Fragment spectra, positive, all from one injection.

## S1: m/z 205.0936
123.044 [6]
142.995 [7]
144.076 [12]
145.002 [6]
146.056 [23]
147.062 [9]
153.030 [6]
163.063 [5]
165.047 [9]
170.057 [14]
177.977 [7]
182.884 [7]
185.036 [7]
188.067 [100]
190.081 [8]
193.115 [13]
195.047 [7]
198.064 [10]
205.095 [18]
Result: Mass differences fit NH3 to 188.067, H2O + NH3 to 170.057. tR 82 s.

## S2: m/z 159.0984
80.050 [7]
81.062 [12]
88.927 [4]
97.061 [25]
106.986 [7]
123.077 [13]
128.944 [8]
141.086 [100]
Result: Mass differences fit H2O to 141.086, 2 H2O to 123.077. tR 101 s.

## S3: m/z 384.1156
115.033 [4]
128.032 [8]
142.932 [6]
157.093 [6]
162.074 [6]
168.099 [5]
169.905 [5]
172.953 [6]
183.055 [6] [C11H7N2O+]
188.057 [7] [C8H6N5O+]
190.081 [5] [C6H12N3O4+]
205.023 [7] [C9H5N2O4+]
206.066 [8]
209.074 [11]
217.998 [4]
235.096 [4]
252.071 [100] [C9H10N5O4+ from *n1cnc2c(NC(CC(=O)O)C(=O)O)ncnc21]
253.074 [4]
261.915 [5]
279.090 [6] [C8H15N4O7+]
289.088 [5]
293.151 [6]
296.100 [9] [C11H14N5O5+ loss of C3H4O3]
306.049 [5]
318.083 [4] [C13H12N5O5+ loss of CH6O3]
321.059 [5]
356.066 [5]
384.110 [31] [C14H18N5O8+ (precursor)]
Result: Likely S-N6-succinyladenosine, O=C(O)CC(Nc1ncnc2c1ncn2C1OC(CO)C(O)C1O)C(=O)O (C14H17N5O8, [M+H]+). Estimated probability 0.79. tR 71 s.
Candidates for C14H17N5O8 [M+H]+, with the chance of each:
  S-N6-succinyladenosine, O=C(O)CC(Nc1ncnc2c1ncn2C1OC(CO)C(O)C1O)C(=O)O 79%
  none of these 21%

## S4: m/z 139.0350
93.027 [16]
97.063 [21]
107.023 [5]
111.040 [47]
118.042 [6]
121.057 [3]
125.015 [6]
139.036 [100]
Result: Composition C5H8NaO3+; not identified further. A better scan would help confirm this. tR 84 s.

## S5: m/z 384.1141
136.056 [11]
162.073 [15]
188.052 [13]
197.073 [17]
222.982 [8]
224.085 [8] [C6H14N3O6+]
225.107 [14]
228.098 [7] [C9H14N3O4+]
241.009 [7] [C8H5N2O7+]
241.060 [9] [C13H9N2O3+]
252.070 [100]
253.073 [25]
265.976 [10]
278.994 [7]
285.070 [9] [C11H13N2O7+ loss of C3H5N3O]
286.071 [8]
298.113 [9] [C11H16N5O5+ loss of C3H2O3]
312.882 [7]
313.031 [7]
343.197 [6]
347.039 [6]
350.124 [7]
361.051 [10]
367.107 [12]
368.225 [9]
382.120 [9]
382.157 [10]
384.118 [57] [C14H18N5O8+ (precursor)]
Result: [M+H]+ of C14H17N5O8; best candidate, uncertain: S-N6-succinyladenosine, O=C(O)CC(Nc1ncnc2c1ncn2C1OC(CO)C(O)C1O)C(=O)O. Estimated probability 0.66. tR 70 s.
Candidates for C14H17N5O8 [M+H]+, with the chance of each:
  S-N6-succinyladenosine, O=C(O)CC(Nc1ncnc2c1ncn2C1OC(CO)C(O)C1O)C(=O)O 66%
  none of these 34%

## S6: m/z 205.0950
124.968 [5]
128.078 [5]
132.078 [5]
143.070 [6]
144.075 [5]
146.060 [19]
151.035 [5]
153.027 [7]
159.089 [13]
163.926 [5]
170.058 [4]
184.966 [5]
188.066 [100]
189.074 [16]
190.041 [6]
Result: Tentative composition C11H13N2O2+. A better scan would help confirm this. tR 80 s.

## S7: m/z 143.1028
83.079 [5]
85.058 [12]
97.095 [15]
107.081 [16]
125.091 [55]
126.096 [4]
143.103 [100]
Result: Tentative composition C6H16NaO2+. This ion alone may not settle the call. tR 86 s.

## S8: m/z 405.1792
181.054 [9]
183.097 [7]
199.057 [12]
199.074 [11] [C13H11O2+]
215.025 [4]
217.071 [20]
227.057 [5]
235.087 [11] [C15H11N2O+]
245.068 [100] [C16H9N2O+]
246.066 [8]
263.078 [46] [C16H11N2O2+]
264.022 [4]
264.080 [10]
303.084 [18]
341.161 [11] [C23H21N2O+ loss of CH2O2 + H2O]
359.173 [20] [C23H23N2O2+ loss of CH2O2]
360.172 [6]
403.113 [8]
Result: Tentative composition C24H25N2O4+. A better scan would help confirm this. Estimated probability 0.77. tR 86 s.

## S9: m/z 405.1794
199.062 [9]
217.072 [18]
227.056 [10]
235.083 [4]
245.068 [100] [C16H9N2O+]
253.070 [4]
263.077 [63]
264.082 [8]
303.092 [5]
341.166 [9] [C23H21N2O+ loss of CH2O2 + H2O]
359.172 [25] [C23H23N2O2+ loss of CH2O2]
405.181 [6] [C24H25N2O4+ (precursor)]
Result: Tentative composition C24H25N2O4+. A better scan would help confirm this. Estimated probability 0.78. tR 88 s.

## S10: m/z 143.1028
83.079 [4]
85.059 [17]
97.095 [12]
107.080 [15]
125.092 [58] [C6H14NaO+ loss of H2O]
143.102 [100] [C6H16NaO2+ (precursor)]
Result: Tentative composition C6H16NaO2+. This ion alone may not settle the call. Estimated probability 0.84. tR 87 s.

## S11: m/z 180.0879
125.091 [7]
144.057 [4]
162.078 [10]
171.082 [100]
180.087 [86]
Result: Tentative composition C6H14NO5+. May be an in-source fragment. Some main peaks are unassigned, so the spectrum may be mixed. tR 88 s.

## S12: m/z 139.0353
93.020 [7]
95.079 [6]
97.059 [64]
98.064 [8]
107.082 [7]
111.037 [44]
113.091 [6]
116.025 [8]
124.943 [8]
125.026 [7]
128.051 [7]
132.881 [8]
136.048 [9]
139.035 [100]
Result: Tentative composition C5H8NaO3+. A better scan would help confirm this. tR 81 s.

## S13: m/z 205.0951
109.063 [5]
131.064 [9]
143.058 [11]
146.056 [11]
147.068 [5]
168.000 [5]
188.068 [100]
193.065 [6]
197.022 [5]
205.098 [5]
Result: Tentative composition C11H13N2O2+. A better scan would help confirm this. tR 78 s.

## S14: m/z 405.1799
180.095 [4]
181.053 [13]
199.062 [20]
200.062 [5]
217.074 [17] [C15H9N2+]
227.054 [6]
235.084 [13] [C15H11N2O+]
244.061 [5] [C13H10NO4+]
245.069 [100] [C16H9N2O+]
246.073 [6]
253.066 [5]
257.053 [7] [C13H9N2O4+]
263.079 [58] [C16H11N2O2+]
303.087 [5]
341.163 [11] [C23H21N2O+ loss of CH2O2 + H2O]
359.176 [25] [C23H23N2O2+ loss of CH2O2]
405.180 [6] [C24H25N2O4+ (precursor)]
Result: Tentative composition C24H25N2O4+. A better scan would help confirm this. Estimated probability 0.73. tR 90 s.

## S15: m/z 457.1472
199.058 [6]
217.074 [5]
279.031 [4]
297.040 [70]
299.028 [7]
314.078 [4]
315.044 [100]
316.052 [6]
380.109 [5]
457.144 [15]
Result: Formula candidates: C19H25N2O11+ 0.09. tR 90 s.

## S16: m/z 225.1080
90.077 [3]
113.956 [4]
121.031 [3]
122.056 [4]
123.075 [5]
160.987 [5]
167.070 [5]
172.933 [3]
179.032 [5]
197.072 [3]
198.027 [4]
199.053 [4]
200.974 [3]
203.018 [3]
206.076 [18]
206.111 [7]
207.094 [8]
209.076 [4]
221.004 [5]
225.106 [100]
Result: Tentative composition C7H17N2O6+. May be an in-source fragment. tR 71 s.

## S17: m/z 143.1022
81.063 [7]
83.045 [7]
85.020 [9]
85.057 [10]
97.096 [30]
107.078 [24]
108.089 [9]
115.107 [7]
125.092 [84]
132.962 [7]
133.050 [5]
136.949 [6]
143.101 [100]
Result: Mass differences fit H2O to 125.092, CH2O2 to 97.096. tR 83 s.

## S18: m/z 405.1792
173.045 [5]
181.053 [11]
199.061 [23]
217.074 [19] [C15H9N2+]
218.074 [7]
227.061 [10]
235.084 [15] [C15H11N2O+]
245.068 [100] [C16H9N2O+]
246.072 [9]
263.079 [84] [C16H11N2O2+]
264.088 [6]
303.094 [13]
341.158 [8]
359.173 [49] [C23H23N2O2+ loss of CH2O2]
360.177 [6]
Result: Tentative composition C24H25N2O4+. A better scan would help confirm this. Estimated probability 0.74. tR 90 s.

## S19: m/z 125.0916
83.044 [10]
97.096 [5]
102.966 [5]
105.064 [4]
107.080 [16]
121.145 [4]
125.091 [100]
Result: Mass differences fit H2O to 107.080, CO to 97.096, C3H6 to 83.044. By mass alone: 107.080 C3H11N2O2+. tR 85 s.

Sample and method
Organism: Homo sapiens
Instrument: maXis
Clinical group: healthy
Material: skin
Study: DrugMetabolism
Tags: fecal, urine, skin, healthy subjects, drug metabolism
